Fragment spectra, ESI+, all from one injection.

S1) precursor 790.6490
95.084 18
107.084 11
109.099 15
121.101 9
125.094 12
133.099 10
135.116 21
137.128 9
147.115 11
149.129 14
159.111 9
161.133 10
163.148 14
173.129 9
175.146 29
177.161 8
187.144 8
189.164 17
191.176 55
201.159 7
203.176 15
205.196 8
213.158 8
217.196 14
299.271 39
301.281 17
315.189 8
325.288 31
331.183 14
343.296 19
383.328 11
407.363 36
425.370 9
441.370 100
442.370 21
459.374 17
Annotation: By mass alone: 163.148 C12H19+, 135.116 C10H15+, 107.084 C8H11+, 95.084 C7H11+. No confident formula. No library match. tR 17.2 min.

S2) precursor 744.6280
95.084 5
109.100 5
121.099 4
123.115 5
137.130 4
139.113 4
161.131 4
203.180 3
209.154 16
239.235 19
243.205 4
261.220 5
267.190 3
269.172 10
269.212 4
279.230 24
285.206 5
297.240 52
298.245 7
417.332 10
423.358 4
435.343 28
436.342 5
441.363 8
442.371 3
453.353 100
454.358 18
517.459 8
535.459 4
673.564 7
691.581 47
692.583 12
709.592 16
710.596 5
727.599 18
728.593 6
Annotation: Neutral losses: NH3 to 727.599, H2O + NH3 to 709.592. No confident formula. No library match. tR 17.2 min.

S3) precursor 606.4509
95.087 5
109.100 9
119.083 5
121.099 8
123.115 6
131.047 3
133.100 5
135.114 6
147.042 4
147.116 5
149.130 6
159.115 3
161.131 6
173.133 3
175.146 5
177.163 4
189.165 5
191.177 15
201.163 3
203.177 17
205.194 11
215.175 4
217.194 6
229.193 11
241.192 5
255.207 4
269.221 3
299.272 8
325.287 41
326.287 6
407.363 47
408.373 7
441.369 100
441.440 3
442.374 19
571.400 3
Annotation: By mass alone: 161.131 C12H17+, 147.116 C11H15+, 133.100 C10H13+, 109.100 C8H13+. No confident formula. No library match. tR 17.2 min.

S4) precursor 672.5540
95.086 14 C7H11+
107.087 6
109.100 15 C8H13+
119.084 6 C9H11+
121.100 7
123.115 13 C9H15+
135.116 11 C10H15+
147.115 9 C11H15+
149.132 10
175.149 8
177.163 7 C13H21+
189.161 13
191.176 11
203.175 16
205.195 10
215.180 9
217.192 7
227.173 9
229.192 34 C17H25+
241.193 17 C18H25+
255.208 10 C19H27+
283.236 8
325.286 56 C24H37+
326.288 8
341.299 7
369.311 6
369.319 7
407.363 100 C30H47+
408.367 21
425.371 16
441.365 21
459.343 7 C29H47O4+
471.337 9
536.441 7
637.512 28
638.512 6
Annotation: Best ion formula, uncertain: C42H74NO5+. tR 17.2 min.

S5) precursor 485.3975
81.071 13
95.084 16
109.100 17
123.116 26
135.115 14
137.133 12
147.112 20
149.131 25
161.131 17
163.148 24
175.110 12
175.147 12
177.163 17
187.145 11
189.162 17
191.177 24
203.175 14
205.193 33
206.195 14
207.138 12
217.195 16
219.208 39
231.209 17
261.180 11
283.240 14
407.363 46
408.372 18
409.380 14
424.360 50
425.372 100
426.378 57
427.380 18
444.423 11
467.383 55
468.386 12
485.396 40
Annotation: Best ion formula, uncertain: C32H53O3+. Another ion of the same compound would help confirm this. tR 17.2 min.

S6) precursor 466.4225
95.085 4 C7H11+
107.085 2
109.100 4 C8H13+
119.084 7
121.101 3
123.115 2
127.110 2
133.100 15 C10H13+
135.116 16 C10H15+
147.114 2
149.131 3
151.145 3
163.147 3
175.147 100 C13H19+
176.149 10
177.161 15
178.166 2
189.163 8 C14H21+
191.178 7
193.157 54 C13H21O+
194.160 5
195.172 4
203.177 11 C15H23+
217.193 8 C16H25+
221.189 5 C15H25O+
231.207 2
245.223 2
257.224 3
283.240 2
297.256 2
299.272 2
407.363 34
408.366 8
425.374 48
426.378 10
466.423 2 precursor
Annotation: Likely formula C29H52O3 ([M+NH4]+, ion C29H56NO3+). tR 17.3 min.
Structure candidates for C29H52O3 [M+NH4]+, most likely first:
- CCCCCCCCCCCCCCCC(=O)OC1CC(C)=C(CCC(C)=O)C(C)(C)C1 (in silico), p=0.11
- not listed, p=0.89

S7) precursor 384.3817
85.101 17 C6H13+
95.085 11 C7H11+
97.099 12
99.115 12
121.100 12
125.095 10 C8H13O+
135.116 17 C10H15+
139.111 16 C9H15O+
143.107 11
149.129 15
153.126 23 C10H17O+
157.120 10
163.147 14 C12H19+
167.141 14 C11H19O+
171.138 19
177.163 14 C13H21+
181.157 13 C12H21O+
185.149 21
191.175 15
195.175 13
199.166 15
209.186 12
223.202 10
227.200 11 C14H27O2+
237.221 10
241.217 14
255.228 17
269.244 14 C17H33O2+
283.260 12 C18H35O2+
297.278 12
331.334 37 C24H43+ (2 H2O + NH3 lost)
332.336 12
349.344 100 C24H45O+ (H2O + NH3 lost)
350.347 17
367.353 70 C24H47O2+ (NH3 lost)
368.380 40
Annotation: Likely formula C24H46O2 ([M+NH4]+, ion C24H50NO2+). tR 17.3 min.

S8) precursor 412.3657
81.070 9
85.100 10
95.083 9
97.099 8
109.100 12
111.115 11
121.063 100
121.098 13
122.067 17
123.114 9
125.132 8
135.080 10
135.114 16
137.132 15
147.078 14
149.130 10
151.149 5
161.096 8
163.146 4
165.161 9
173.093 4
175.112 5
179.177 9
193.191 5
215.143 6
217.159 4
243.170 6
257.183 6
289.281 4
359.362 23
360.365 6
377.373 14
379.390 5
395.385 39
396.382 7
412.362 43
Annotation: By mass alone: 137.132 C10H17+, 135.080 C9H11O+, 125.132 C9H17+, 109.100 C8H13+, 85.100 C6H13+. No confident formula. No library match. tR 17.3 min.

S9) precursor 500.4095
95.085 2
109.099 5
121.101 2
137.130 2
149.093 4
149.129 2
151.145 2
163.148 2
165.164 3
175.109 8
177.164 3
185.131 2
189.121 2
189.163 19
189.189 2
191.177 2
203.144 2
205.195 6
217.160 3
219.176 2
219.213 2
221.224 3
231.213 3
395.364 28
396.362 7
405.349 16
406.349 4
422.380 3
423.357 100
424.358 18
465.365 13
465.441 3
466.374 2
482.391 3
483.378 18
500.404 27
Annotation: Likely formula C32H50O3 ([M+NH4]+, ion C32H54NO3+). tR 17.3 min.

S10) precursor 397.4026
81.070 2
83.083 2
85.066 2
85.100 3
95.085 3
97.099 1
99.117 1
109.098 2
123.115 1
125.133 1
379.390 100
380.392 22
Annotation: Ranked ion formulas (unconfirmed): C26H53O2+ (score 0.96, explains 48%). Top candidate: [M+H]+ of C26H52O2. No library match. tR 17.3 min.

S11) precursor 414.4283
71.087 1
81.068 1
83.085 1
95.085 3
97.101 2
109.100 1
111.116 1
151.076 1
345.346 1
360.368 2
361.371 1
363.360 2
364.357 2
378.380 1
379.390 100 C26H51O+ (H2O + NH3 lost)
380.393 21
395.387 3
396.391 3
397.306 1
397.398 26
398.404 3
Annotation: Best ion formula, uncertain: C26H56NO2+. Another ion of the same compound would help confirm this. tR 17.3 min.

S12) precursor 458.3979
95.084 7 C7H11+
109.100 15 C8H13+
111.113 6
123.114 10
137.130 7
149.134 5
151.146 4
163.150 7
177.164 8
179.171 5
191.179 11
205.161 6
205.194 34 C15H25+
206.196 5
217.157 5 C15H21O+
217.194 9 C16H25+
219.206 20
221.158 4
223.164 7
231.170 8
235.171 3
249.185 9
341.316 32 C25H41+
341.357 5
342.329 4
345.271 5
367.333 7 C27H43+ (C3H9NO2 lost)
397.339 6
405.347 7 C30H45+ (2 H2O + NH3 lost)
423.358 40 C30H47O+ (H2O + NH3 lost)
424.359 10
425.360 4
440.350 3
441.369 100 C30H49O2+ (NH3 lost)
442.370 24
458.399 7 precursor
Annotation: Likely formula C30H48O2 ([M+NH4]+, ion C30H52NO2+). tR 17.3 min.
Structure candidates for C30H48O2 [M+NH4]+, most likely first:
- Roburic acid, C=C(C)C1CCC2(C)C(CC=C3C4C(C)C(C)CCC4(C)CCC32C)C1(C)CCC(=O)O, p=0.05
- CC1CCC2(C)CCC3(C)C(=CCC4C5(C)CCC(=O)OC(C)(C)C5CCC43C)C2C1C, p=0.05
- not listed, p=0.90

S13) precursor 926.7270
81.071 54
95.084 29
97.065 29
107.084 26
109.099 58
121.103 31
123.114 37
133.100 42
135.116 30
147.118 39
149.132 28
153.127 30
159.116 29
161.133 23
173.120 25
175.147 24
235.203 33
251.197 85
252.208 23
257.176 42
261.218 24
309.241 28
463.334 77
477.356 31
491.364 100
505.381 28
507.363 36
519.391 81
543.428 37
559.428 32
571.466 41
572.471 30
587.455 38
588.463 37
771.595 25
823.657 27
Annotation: By mass alone: 159.116 C12H15+, 153.127 C10H17O+, 135.116 C10H15+, 133.100 C10H13+, 97.065 C6H9O+. No confident formula. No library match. tR 17.3 min.

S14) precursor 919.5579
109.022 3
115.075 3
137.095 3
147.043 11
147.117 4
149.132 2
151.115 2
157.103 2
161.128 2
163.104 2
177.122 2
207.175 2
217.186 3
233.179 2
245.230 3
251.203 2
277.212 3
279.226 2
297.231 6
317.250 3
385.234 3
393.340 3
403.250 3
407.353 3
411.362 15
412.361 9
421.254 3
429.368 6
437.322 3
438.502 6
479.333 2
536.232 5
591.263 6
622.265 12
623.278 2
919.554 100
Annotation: By mass alone: 161.128 C7H17N2O2+, 137.095 C9H13O+, 115.075 C6H11O2+. No confident formula. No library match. tR 17.4 min.

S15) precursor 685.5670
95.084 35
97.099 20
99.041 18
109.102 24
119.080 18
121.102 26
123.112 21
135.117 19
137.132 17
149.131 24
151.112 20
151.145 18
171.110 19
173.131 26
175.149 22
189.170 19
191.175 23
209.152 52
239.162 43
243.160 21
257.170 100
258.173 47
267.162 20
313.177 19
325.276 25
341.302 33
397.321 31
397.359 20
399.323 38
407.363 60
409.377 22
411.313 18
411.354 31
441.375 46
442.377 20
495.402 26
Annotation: By mass alone: 173.131 C13H17+, 137.132 C10H17+, 119.080 C4H11N2O2+, 95.084 C7H11+. No confident formula. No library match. tR 17.4 min.

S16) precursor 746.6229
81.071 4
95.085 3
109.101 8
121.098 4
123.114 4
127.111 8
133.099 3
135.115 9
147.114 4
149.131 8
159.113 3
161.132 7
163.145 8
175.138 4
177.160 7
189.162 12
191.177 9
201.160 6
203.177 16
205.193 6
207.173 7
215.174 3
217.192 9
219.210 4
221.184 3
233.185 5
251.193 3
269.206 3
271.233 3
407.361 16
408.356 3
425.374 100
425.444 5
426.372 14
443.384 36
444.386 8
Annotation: By mass alone: 161.132 C12H17+, 135.115 C10H15+, 127.111 C8H15O+, 109.101 C8H13+. No confident formula. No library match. tR 17.4 min.

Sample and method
Sample origin: Euphorbia abdelkuri
Acquired on: maXis
Preparation in this study: Frozen whole plants ground, extracted with ethyl acetate then acetonitrile under sonication, redissolved at 10 mg/ml in methanol/acetonitrile 3:7 with ammonium formate; qTOF maXis II, ESI positive, reverse phase C18.
Study design: Pooled ethyl acetate extracts of 43 Euphorbia species from a botanical garden greenhouse were profiled by LC-MS/MS to compare specialized metabolite diversity across species and subgeneric clades. The design is a species survey with one pooled extract per species.
Material: whole plant, pooled specimens
Method: LC-MS/MS reverse phase C18, ESI positive, qTOF maXis II
Setting: botanical garden greenhouse
Extract: ethyl acetate then acetonitrile
Data set: Metabolomic profiles of 43 Euphorbia species
